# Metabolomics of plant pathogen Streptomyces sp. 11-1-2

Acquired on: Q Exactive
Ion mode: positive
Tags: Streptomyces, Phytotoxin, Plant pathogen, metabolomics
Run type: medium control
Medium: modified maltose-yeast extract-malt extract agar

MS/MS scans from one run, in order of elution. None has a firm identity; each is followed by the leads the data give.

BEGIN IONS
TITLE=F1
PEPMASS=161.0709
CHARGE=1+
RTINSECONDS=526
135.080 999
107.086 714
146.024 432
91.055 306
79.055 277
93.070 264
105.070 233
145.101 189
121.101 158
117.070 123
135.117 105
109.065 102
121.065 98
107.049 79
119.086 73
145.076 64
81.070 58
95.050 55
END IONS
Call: Best ion formula, uncertain: C9H9N2O+. Much of the strong signal is not assigned to this ion.

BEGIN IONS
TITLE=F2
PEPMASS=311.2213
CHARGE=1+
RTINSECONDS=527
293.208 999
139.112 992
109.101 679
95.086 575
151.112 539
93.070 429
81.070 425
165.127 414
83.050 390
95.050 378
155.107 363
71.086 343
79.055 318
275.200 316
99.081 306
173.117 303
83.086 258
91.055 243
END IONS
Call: Neutral losses: 2 H2O to 275.200. Low-mass fragments fit 173.117 C9H17O3+, 165.127 C11H17O+, 155.107 C9H15O2+, 151.112 C10H15O+, 139.112 C9H15O+, 109.101 C8H13+, 99.081 C6H11O+, 95.086 C7H11+, 95.050 C6H7O+, 93.070 C7H9+, 91.055 C7H7+, 83.086 C6H11+, 83.050 C5H7O+, 81.070 C6H9+, 79.055 C6H7+. Commonly read as 91.055 (benzyl or tropylium), though other structures fit. No confident formula. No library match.

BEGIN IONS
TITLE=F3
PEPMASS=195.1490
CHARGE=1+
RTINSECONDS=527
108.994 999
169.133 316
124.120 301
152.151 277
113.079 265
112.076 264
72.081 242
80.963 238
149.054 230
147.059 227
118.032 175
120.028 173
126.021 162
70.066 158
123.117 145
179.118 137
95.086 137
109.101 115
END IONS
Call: Best ion formula, uncertain: C11H19N2O+. This ion alone may not settle the call. Much of the strong signal is not assigned to this ion.

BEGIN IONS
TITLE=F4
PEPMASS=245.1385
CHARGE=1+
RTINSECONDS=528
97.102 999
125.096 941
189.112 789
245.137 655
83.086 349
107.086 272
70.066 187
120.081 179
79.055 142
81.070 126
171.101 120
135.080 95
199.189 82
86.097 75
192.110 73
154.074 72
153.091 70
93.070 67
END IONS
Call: Neutral losses: C6H10O5 to 83.086. Low-mass fragments fit 171.101 C9H15O3+, 125.096 C8H13O+, 120.081 C8H10N+, 107.086 C8H11+, 97.102 C7H13+, 93.070 C7H9+, 86.097 C5H12N+, 83.086 C6H11+, 81.070 C6H9+, 79.055 C6H7+, 70.066 C4H8N+. Commonly read as 120.081 (phenylalanine immonium), 70.066 (proline immonium), though other structures fit. No confident formula. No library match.

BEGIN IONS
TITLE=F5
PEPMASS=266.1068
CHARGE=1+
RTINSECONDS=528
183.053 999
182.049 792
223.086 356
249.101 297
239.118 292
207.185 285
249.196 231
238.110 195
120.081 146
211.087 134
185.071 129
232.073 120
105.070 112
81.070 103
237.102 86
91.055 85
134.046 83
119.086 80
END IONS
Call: Best ion formula, uncertain: C11H16N5OS+. Much of the strong signal is not assigned to this ion.

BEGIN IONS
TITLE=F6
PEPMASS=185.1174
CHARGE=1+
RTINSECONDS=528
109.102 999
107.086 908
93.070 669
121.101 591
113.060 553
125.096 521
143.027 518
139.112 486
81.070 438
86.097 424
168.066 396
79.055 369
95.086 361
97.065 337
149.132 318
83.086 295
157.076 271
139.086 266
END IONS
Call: Neutral losses: CH2O2 to 139.112, C2H4O2 to 125.096, CH2O2 + H2O to 121.101. Low-mass fragments fit 139.112 C9H15O+, 125.096 C8H13O+, 121.101 C9H13+, 113.060 C6H9O2+, 109.102 C8H13+, 107.086 C8H11+, 97.065 C6H9O+, 95.086 C7H11+, 93.070 C7H9+, 83.086 C6H11+, 81.070 C6H9+, 79.055 C6H7+. No confident formula. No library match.

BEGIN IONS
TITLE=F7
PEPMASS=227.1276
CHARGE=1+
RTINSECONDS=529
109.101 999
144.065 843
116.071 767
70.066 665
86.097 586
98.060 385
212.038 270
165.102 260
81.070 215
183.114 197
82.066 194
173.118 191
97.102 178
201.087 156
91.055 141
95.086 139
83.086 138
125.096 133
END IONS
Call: Neutral losses: C5H8O4 to 95.086, C6H10O4 to 81.070. Low-mass fragments fit 173.118 C9H17O3+, 165.102 C9H13N2O+, 125.096 C8H13O+, 109.101 C8H13+, 97.102 C7H13+, 95.086 C7H11+, 91.055 C7H7+, 86.097 C5H12N+, 83.086 C6H11+, 82.066 C5H8N+, 81.070 C6H9+. Commonly read as 86.097 (leucine or isoleucine immonium), though other structures fit. No confident formula. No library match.

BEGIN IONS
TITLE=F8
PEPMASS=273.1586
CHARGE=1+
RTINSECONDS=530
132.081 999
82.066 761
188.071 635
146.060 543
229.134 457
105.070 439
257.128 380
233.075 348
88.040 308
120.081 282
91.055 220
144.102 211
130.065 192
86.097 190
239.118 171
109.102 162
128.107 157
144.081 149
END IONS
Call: Low-mass fragments fit 144.102 C7H14NO2+, 144.081 C10H10N+, 132.081 C9H10N+, 130.065 C9H8N+, 128.107 C7H14NO+, 120.081 C8H10N+, 109.102 C8H13+, 105.070 C8H9+, 91.055 C7H7+, 88.040 C3H6NO2+, 86.097 C5H12N+, 82.066 C5H8N+. Commonly read as 130.065 (indole methylene), 120.081 (phenylalanine immonium), 91.055 (benzyl or tropylium), though other structures fit. No confident formula. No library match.

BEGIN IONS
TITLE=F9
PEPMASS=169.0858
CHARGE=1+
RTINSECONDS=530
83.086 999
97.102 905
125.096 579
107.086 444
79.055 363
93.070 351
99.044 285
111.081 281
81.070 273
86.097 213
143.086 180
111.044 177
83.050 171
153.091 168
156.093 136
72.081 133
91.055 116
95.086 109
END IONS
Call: Neutral losses: CO2 to 125.096, C2H2O3 to 95.086, C3H2O3 to 83.086. Low-mass fragments fit 153.091 C9H13O2+, 125.096 C8H13O+, 111.081 C7H11O+, 111.044 C6H7O2+, 107.086 C8H11+, 99.044 C5H7O2+, 97.102 C7H13+, 95.086 C7H11+, 93.070 C7H9+, 91.055 C7H7+, 83.086 C6H11+, 83.050 C5H7O+, 81.070 C6H9+. No confident formula. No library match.

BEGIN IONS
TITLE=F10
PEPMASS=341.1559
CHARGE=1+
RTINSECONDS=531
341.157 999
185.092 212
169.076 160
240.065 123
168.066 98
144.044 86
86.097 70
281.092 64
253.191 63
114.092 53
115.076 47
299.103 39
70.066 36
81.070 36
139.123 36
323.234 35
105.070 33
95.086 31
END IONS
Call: Low-mass fragments fit 139.123 C8H15N2+, 115.076 C6H11O2+, 114.092 C6H12NO+, 105.070 C8H9+, 95.086 C7H11+, 86.097 C5H12N+, 81.070 C6H9+. Commonly read as 86.097 (leucine or isoleucine immonium), though other structures fit. No confident formula. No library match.

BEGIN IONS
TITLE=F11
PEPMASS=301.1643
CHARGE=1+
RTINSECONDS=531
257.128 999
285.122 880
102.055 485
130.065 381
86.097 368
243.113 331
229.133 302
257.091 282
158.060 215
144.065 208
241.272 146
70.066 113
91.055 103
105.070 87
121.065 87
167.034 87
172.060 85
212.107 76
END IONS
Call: Low-mass fragments fit 130.065 C9H8N+, 121.065 C8H9O+, 105.070 C8H9+, 102.055 C4H8NO2+, 91.055 C7H7+, 86.097 C5H12N+. Commonly read as 130.065 (indole methylene), 86.097 (leucine or isoleucine immonium), though other structures fit. No confident formula. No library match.

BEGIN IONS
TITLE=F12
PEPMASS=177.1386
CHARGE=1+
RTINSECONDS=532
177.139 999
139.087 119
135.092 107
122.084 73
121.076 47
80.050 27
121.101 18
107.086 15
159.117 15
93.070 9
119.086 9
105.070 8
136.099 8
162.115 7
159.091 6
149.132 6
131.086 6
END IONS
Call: Likely formula C11H16N2 ([M+H]+, ion C11H17N2+).
Peaks: 177.139: C11H17N2+ precursor; 135.092: C8H11N2+ loss of C3H6; 131.086: C10H11+ loss of CH6N2; 122.084: C7H10N2+•; 121.101: C9H13+ loss of C2H4N2; 121.076: C7H9N2+ loss of C4H8; 119.086: C9H11+ loss of C2H6N2; 107.086: C8H11+ loss of C3H6N2; 105.070: C8H9+ loss of C3H8N2; 93.070: C7H9+ loss of C4H8N2; 80.050: C5H6N+ loss of C6H11N

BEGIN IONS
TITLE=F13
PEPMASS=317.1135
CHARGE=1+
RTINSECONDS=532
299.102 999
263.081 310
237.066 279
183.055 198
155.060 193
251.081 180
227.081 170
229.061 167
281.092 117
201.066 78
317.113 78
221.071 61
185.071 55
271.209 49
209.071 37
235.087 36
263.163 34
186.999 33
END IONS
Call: Likely formula C16H16N2O5 ([M+H]+, ion C16H17N2O5+).
Peaks: 317.113: C16H17N2O5+ precursor; 299.102: C16H15N2O4+ loss of H2O; 281.092: C16H13N2O3+ loss of 2 H2O; 263.081: C16H11N2O2+ loss of 3 H2O; 251.081: C15H11N2O2+ loss of CH6O3; 237.066: C14H9N2O2+ loss of C2H8O3; 229.061: C12H9N2O3+ loss of C4H8O2; 227.081: C13H11N2O2+ loss of C3H6O3; 221.071: C14H9N2O+ loss of C2H8O4; 201.066: C11H9N2O2+; 185.071: C11H9N2O+; 183.055: C11H7N2O+; 155.060: C10H7N2+

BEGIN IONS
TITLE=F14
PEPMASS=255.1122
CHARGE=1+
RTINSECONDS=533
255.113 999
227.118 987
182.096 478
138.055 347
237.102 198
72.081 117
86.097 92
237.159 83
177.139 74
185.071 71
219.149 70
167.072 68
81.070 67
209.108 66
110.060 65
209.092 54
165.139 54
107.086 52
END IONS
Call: Likely formula C15H14N2O2 ([M+H]+, ion C15H15N2O2+).
Candidates for C15H14N2O2 [M+H]+, with the chance of each: 1-propan-2-yl-9H-pyrido[3,4-b]indole-3-carboxylic acid, CC(C)c1nc(C(=O)O)cc2c1[nH]c1ccccc12, p=26%; 1-propyl-9H-pyrido[3,4-b]indole-3-carboxylic acid, CCCc1nc(C(=O)O)cc2c1[nH]c1ccccc12, p=4%; not listed, p=70%
Peaks: 255.113: C15H15N2O2+ precursor; 237.102: C15H13N2O+ loss of H2O; 227.118: C14H15N2O+ loss of CO; 209.108: C14H13N2+ loss of CH2O2; 185.071: C11H9N2O+ loss of C4H6O; 182.096: C13H12N+ loss of C2H3NO2; 138.055: C7H8NO2+; 110.060: C6H8NO+; 107.086: C8H11+; 81.070: C6H9+

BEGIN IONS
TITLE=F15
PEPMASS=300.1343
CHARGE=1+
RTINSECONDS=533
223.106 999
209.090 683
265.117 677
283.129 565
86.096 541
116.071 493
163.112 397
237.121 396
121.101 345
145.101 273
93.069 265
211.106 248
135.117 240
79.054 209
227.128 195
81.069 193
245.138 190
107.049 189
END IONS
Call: Likely formula C16H17N3O3 ([M+H]+, ion C16H18N3O3+). This scan alone may not settle the call.
Peaks: 163.112: C11H15O+; 145.101: C11H13+; 135.117: C10H15+; 121.101: C9H13+; 116.071: C5H10NO2+; 107.049: C7H7O+; 93.069: C7H9+; 86.096: C5H12N+; 81.069: C6H9+; 79.054: C6H7+
